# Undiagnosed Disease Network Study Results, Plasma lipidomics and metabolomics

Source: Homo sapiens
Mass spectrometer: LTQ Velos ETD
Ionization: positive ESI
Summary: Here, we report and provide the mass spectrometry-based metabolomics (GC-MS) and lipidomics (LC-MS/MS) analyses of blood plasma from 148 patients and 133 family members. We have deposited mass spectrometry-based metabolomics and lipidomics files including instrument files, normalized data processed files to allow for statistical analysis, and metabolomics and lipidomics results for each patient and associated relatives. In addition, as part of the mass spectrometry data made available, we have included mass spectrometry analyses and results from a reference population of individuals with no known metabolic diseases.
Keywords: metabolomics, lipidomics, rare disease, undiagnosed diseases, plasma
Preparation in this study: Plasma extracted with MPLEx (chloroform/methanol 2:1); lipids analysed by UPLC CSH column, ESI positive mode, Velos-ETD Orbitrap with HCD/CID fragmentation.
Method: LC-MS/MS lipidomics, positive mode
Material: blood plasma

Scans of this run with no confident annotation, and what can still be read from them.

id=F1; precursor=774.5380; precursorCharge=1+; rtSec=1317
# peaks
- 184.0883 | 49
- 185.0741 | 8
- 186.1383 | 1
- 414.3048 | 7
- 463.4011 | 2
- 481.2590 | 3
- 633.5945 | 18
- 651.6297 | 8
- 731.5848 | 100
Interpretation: Ion formula probably C45H77NO7P+. This scan alone may not settle the call. Some main peaks are unassigned, so the spectrum may be mixed.

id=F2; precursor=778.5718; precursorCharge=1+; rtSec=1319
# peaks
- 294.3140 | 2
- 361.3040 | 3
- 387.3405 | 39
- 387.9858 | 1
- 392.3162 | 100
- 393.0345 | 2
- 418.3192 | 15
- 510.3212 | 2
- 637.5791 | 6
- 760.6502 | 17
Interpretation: Ion formula probably C45H81NO7P+. This scan alone may not settle the call. Confidence 0.78.

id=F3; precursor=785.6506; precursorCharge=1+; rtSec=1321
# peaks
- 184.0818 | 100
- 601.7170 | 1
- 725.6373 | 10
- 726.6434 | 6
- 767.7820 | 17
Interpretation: Ion formula probably C45H90N2O6P+. This scan alone may not settle the call.

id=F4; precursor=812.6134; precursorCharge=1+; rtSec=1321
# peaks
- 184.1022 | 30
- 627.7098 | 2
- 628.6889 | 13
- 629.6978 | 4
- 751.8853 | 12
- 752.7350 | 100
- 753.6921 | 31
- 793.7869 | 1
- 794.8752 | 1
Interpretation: Ion formula probably C46H87NO8P+. Some main peaks are unassigned, so the spectrum may be mixed.

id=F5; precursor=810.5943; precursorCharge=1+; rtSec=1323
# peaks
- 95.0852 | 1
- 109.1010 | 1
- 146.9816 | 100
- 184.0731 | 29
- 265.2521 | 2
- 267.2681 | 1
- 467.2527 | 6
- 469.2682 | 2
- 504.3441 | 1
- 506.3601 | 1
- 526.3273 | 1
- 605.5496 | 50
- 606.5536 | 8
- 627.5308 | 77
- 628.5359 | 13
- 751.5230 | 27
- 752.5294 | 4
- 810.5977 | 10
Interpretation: Mass differences fit C3H9N to 751.5230. The ion is C44H86NNaO8P+. This scan alone may not settle the call. Confidence 0.92.

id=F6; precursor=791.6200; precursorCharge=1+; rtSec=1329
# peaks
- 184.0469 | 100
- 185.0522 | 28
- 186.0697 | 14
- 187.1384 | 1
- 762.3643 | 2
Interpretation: Ion formula probably C47H84NO8+. The selected precursor is its M+1 isotope peak.

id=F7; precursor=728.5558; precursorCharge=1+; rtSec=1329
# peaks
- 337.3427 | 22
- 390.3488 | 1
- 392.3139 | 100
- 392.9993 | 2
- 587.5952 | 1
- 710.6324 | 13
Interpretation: Ion formula probably C41H79NO7P+. This scan alone may not settle the call. Confidence 0.80.

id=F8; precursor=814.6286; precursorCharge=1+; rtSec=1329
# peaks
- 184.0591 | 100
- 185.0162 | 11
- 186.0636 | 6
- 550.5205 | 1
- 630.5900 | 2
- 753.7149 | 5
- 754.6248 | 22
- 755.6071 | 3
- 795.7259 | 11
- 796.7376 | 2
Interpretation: C46H89NO8P+; most likely C46H88NO8P as [M+H]+. No structure assigned. Class: Glycerophospholipids. This scan alone may not settle the call. Confidence 0.93.

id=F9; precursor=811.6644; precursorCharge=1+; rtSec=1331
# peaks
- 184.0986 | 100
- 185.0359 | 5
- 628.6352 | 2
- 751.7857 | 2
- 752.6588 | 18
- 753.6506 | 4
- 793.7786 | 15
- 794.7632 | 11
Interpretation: C47H92N2O6P+; most likely C47H91N2O6P as [M+H]+. No structure assigned. This scan alone may not settle the call. Confidence 0.77.

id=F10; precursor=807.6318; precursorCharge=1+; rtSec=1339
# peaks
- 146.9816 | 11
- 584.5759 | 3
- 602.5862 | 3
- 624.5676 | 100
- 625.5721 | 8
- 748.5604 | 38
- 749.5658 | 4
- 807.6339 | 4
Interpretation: Mass differences fit C3H9N to 748.5604. Assigned ions: 748.5604 C42H80NNaO6P+, 146.9816 C2H5NaO4P+. A weak lead: SM 40:2;O2, C45H89N2O6P, [M+Na]+. Confidence 0.51.

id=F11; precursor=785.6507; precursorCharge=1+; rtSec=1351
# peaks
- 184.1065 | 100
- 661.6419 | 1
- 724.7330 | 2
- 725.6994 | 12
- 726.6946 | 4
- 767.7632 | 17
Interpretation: Ion formula probably C45H90N2O6P+. Some main peaks are unassigned, so the spectrum may be mixed.

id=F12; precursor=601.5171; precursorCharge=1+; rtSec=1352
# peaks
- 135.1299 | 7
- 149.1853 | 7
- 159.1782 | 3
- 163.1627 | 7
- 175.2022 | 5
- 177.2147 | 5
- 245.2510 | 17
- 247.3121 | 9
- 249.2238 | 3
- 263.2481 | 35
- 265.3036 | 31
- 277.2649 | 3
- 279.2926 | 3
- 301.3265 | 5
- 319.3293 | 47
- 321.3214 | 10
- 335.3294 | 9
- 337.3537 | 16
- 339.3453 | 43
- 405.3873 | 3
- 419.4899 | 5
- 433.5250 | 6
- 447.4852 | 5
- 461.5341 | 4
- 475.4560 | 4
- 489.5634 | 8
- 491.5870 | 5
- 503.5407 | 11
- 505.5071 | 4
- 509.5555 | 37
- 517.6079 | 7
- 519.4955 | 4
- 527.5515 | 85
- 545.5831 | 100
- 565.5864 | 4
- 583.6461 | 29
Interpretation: Ion formula probably C39H69O4+. This scan alone may not settle the call. Some main peaks are unassigned, so the spectrum may be mixed.

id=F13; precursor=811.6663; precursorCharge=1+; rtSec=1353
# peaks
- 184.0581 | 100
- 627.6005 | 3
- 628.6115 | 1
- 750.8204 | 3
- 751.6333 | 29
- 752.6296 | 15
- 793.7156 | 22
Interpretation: Fragment formulas: 752.6296 C45H87NO5P+, 751.6333 C46H88O5P+. Ion formula probably C47H92N2O6P+. Some main peaks are unassigned, so the spectrum may be mixed.

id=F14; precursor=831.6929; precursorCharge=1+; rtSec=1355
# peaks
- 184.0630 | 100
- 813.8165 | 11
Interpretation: C47H96N2O7P+; most likely C47H95N2O7P as [M+H]+. No structure assigned. This scan alone may not settle the call. Confidence 0.73.

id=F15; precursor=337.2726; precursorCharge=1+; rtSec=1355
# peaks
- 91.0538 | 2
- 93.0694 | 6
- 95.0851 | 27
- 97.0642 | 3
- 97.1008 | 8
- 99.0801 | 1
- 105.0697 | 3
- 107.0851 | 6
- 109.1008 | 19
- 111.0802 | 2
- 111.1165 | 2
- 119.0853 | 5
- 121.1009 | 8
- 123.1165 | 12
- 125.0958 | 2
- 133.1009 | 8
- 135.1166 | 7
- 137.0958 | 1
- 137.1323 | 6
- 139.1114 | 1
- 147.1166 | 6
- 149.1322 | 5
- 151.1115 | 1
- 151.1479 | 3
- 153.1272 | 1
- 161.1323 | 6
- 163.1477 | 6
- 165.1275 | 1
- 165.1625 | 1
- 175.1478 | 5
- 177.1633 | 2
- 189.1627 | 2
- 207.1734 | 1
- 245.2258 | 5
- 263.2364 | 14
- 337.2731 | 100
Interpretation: Fragment formulas: 109.1008 C8H13+, 95.0851 C7H11+. A weak lead: MG 18:2, C21H38O4, [M+H-H2O]+. Confidence 0.65.

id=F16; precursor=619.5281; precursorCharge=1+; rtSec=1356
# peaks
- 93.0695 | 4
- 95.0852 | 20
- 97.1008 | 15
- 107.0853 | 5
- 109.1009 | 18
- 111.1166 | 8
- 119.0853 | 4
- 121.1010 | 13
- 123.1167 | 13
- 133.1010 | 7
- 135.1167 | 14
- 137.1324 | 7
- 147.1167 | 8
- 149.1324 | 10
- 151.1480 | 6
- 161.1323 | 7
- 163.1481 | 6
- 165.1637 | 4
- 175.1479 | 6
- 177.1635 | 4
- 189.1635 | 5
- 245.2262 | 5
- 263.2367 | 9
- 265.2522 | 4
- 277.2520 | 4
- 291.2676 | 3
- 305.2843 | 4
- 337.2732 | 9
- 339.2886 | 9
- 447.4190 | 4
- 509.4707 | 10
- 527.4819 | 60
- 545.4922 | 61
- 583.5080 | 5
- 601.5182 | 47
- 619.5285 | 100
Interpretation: Mass differences fit H2O to 601.5182. Assigned ions: 601.5182 C39H69O4+, 545.4922 C36H65O3+, 527.4819 C36H63O2+, 109.1009 C8H13+, 97.1008 C7H13+, 95.0852 C7H11+. C39H71O5+; most likely C39H70O5 as [M+H]+. No structure assigned. Confidence 0.85.
